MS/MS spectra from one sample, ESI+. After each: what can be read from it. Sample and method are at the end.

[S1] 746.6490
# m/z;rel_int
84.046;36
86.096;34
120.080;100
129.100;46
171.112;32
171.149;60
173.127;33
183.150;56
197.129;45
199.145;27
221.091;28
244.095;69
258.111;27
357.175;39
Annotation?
Fragments with one fitting formula: 120.080 C8H10N+, 86.096 C5H12N+. Possible markers: 120.080 (phenylalanine immonium), 86.096 (leucine or isoleucine immonium). No confident formula. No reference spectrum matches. RT 252 s.

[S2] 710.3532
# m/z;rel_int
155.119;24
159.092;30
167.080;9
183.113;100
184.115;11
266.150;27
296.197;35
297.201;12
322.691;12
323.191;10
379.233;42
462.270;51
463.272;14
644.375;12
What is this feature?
Fragments with one fitting formula: 155.119 C8H15N2O+. No confident formula. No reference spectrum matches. RT 282 s.

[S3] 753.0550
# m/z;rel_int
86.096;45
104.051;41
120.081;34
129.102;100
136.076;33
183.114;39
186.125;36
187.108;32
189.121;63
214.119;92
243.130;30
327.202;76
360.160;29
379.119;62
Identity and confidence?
Fragments with one fitting formula: 136.076 C8H10NO+, 120.081 C8H10N+, 86.096 C5H12N+. Possible markers: 136.076 (tyrosine immonium), 120.081 (phenylalanine immonium), 86.096 (leucine or isoleucine immonium). No confident formula. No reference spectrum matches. RT 258 s.

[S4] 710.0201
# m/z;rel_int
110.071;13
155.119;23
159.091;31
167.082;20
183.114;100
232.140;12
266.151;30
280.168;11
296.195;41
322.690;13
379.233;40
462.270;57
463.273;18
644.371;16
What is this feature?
Fragments with one fitting formula: 159.091 C10H11N2+, 110.071 C5H8N3+. Possible markers: 159.091 (tryptophan immonium). No confident formula. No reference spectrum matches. RT 281 s.

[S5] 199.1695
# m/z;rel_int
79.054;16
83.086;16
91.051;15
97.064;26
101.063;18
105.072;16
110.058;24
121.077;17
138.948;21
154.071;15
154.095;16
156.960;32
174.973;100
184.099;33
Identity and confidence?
Tentative composition C12H23O2+. Much of the strong signal is not assigned to this ion. RT 284 s.

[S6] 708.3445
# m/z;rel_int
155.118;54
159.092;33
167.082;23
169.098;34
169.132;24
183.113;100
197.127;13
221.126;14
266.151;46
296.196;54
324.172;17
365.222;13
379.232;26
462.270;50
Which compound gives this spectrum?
Fragments with one fitting formula: 155.118 C8H15N2O+. No confident formula. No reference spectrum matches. RT 305 s.

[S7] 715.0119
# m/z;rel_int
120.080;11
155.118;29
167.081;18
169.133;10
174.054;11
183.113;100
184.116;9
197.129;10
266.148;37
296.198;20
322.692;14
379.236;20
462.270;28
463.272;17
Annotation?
Fragments with one fitting formula: 155.118 C8H15N2O+, 120.080 C8H10N+. No confident formula. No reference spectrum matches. RT 280 s.

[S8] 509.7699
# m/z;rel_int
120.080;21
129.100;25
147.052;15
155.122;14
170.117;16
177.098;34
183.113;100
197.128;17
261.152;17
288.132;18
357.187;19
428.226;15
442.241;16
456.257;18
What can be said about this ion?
Fragments with one fitting formula: 120.080 C8H10N+. Possible markers: 120.080 (phenylalanine immonium). No confident formula. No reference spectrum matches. RT 253 s.

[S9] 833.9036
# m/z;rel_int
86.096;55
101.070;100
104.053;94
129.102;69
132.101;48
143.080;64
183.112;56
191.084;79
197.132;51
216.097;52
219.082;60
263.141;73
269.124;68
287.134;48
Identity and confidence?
Fragments with one fitting formula: 101.070 C4H9N2O+, 86.096 C5H12N+. Possible markers: 86.096 (leucine or isoleucine immonium). No confident formula. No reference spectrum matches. RT 277 s.

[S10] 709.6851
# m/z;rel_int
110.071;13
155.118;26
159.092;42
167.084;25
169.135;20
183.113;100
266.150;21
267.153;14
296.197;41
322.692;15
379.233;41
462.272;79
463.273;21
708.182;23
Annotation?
Fragments with one fitting formula: 159.092 C10H11N2+, 155.118 C8H15N2O+. Possible markers: 159.092 (tryptophan immonium). No confident formula. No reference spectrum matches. RT 279 s.

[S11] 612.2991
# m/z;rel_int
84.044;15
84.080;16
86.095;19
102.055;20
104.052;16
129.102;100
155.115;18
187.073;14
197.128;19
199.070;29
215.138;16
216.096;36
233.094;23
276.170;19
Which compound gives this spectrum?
Fragments with one fitting formula: 129.102 C6H13N2O+, 102.055 C4H8NO2+, 84.044 C4H6NO+. No confident formula. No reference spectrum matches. RT 263 s.

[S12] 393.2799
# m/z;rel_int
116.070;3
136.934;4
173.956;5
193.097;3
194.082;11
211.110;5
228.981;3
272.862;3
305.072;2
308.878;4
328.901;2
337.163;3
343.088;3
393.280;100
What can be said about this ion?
Fragments with one fitting formula: 116.070 C5H10NO2+. No confident formula. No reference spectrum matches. RT 344 s.

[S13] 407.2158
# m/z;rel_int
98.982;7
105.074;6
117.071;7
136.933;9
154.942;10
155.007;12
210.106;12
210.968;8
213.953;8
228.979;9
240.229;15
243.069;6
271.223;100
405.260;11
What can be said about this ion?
Fragments with one fitting formula: 117.071 C9H9+. No confident formula. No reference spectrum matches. RT 333 s.

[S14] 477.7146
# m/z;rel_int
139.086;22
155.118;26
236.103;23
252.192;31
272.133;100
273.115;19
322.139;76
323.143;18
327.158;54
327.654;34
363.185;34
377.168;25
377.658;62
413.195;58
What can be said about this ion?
Fragments with one fitting formula: 155.118 C8H15N2O+. No confident formula. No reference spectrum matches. RT 273 s.

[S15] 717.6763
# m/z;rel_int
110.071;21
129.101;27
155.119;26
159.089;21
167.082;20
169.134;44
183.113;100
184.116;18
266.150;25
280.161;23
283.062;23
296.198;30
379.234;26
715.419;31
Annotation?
Fragments with one fitting formula: 169.134 C9H17N2O+, 155.119 C8H15N2O+. No confident formula. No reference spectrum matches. RT 284 s.

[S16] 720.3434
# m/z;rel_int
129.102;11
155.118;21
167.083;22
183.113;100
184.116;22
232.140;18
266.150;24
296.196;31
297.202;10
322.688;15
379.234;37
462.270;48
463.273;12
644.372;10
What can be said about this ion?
Fragments with one fitting formula: 155.118 C8H15N2O+, 129.102 C6H13N2O+. No confident formula. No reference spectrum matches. RT 309 s.

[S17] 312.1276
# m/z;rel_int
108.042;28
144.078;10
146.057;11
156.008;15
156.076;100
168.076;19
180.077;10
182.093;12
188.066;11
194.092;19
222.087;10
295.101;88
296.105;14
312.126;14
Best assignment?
Tentative composition C15H22NO4S+. This spectrum alone may not be enough to confirm it. RT 244 s.
Annotated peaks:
  182.093: C10H14O3+•
  194.092: C11H14O3+•
  295.101: C15H19O4S+ loss of NH3
  312.126: precursor

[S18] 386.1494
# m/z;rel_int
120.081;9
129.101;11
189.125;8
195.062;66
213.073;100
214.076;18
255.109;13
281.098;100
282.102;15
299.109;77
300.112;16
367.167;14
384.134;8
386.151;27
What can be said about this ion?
Fragments with one fitting formula: 120.081 C8H10N+. No confident formula. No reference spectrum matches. RT 245 s.

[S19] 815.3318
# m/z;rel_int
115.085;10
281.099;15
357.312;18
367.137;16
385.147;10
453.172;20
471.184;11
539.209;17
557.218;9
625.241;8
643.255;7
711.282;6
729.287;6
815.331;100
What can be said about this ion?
[M+Na]+ of C36H56O19, probably CC(O)CC(=O)OC(C)CC(=O)OC(C)CC(=O)OC(C)CC(=O)OC(C)CC(=O)OC(C)CC(=O)OC(C)CC(=O)OC(C)CC(=O)OC(C)CC(=O)O. Likely class: Carboxylic acids and derivatives. RT 357 s.
Annotated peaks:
  281.099: C12H18NaO6+
  357.312: C23H42NaO+
  557.218: C24H38NaO13+
  815.331: precursor
Possible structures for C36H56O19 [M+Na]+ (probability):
  73% CC(O)CC(=O)OC(C)CC(=O)OC(C)CC(=O)OC(C)CC(=O)OC(C)CC(=O)OC(C)CC(=O)OC(C)CC(=O)OC(C)CC(=O)OC(C)CC(=O)O
  27% none of these

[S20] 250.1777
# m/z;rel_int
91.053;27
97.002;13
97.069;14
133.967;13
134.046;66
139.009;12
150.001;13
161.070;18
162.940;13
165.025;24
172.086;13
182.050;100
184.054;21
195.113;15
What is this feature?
Fragments with one fitting formula: 91.053 C7H7+. Possible markers: 91.053 (benzyl or tropylium). No confident formula. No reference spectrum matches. RT 281 s.

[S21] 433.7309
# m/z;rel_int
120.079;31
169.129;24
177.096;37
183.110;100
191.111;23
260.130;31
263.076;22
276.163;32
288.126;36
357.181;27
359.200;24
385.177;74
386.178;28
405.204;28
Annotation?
No confident formula. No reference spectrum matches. RT 242 s.

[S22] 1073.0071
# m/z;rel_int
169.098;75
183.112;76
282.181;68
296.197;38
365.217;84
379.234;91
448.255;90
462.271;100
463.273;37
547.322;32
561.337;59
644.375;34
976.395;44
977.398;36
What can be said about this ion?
No confident formula. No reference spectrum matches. RT 304 s.

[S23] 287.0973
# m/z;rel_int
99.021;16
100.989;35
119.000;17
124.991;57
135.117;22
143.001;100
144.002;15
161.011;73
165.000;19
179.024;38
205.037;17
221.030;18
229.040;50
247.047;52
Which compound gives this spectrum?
Fragments with one fitting formula: 135.117 C10H15+. No confident formula. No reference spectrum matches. RT 299 s.

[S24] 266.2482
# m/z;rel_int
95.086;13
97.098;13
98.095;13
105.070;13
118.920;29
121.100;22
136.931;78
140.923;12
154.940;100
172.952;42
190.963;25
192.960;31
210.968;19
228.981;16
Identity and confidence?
Fragments with one fitting formula: 95.086 C7H11+. No confident formula. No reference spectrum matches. RT 341 s.

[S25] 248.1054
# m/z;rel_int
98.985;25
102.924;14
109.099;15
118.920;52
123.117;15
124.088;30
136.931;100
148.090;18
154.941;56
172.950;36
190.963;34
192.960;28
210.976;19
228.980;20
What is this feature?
Fragments with one fitting formula: 123.117 C9H15+. No confident formula. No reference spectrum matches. RT 358 s.

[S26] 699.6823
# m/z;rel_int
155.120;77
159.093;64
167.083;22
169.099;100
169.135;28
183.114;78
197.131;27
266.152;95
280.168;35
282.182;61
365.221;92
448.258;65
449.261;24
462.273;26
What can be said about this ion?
No confident formula. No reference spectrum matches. RT 286 s.

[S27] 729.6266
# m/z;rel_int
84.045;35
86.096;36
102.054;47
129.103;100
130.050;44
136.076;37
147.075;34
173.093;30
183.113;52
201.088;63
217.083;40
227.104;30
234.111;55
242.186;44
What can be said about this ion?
Fragments with one fitting formula: 136.076 C8H10NO+, 130.050 C5H8NO3+, 129.103 C6H13N2O+, 102.054 C4H8NO2+, 86.096 C5H12N+, 84.045 C4H6NO+. Possible markers: 136.076 (tyrosine immonium), 86.096 (leucine or isoleucine immonium), 84.045 (glutamate or glutamine fragment). No confident formula. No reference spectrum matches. RT 257 s.

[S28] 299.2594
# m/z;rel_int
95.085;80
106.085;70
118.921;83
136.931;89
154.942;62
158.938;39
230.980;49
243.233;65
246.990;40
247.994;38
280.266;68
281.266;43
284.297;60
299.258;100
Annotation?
Tentative composition C18H35O3+. This scan alone may not settle the call. Much of the strong signal is not assigned to this ion. RT 362 s.

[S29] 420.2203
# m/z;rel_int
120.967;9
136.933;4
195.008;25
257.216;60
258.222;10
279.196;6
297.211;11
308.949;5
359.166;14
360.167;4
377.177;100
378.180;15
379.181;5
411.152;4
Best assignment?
Tentative formulas, best first: C23H34NO4S+ (score 0.41, explains 62%). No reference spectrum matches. RT 316 s.

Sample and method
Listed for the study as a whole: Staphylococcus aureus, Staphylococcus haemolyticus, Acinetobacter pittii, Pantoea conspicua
Instrument: maXis
Study design: Bacterial isolates from the International Space Station were extracted with 50% methanol and profiled by C18 LC-MS/MS in positive mode. The study pairs metabolomic data with metagenomes of each isolate. Runs include isolate samples, solvent and resuspension buffer blanks.
Material: bacterial isolate extract
Extract: 50% methanol
Method: C18 reversed phase, positive mode, maXis Impact
Title: Metabolome vs Metagenome Project
Keywords: Bacteria, ISS
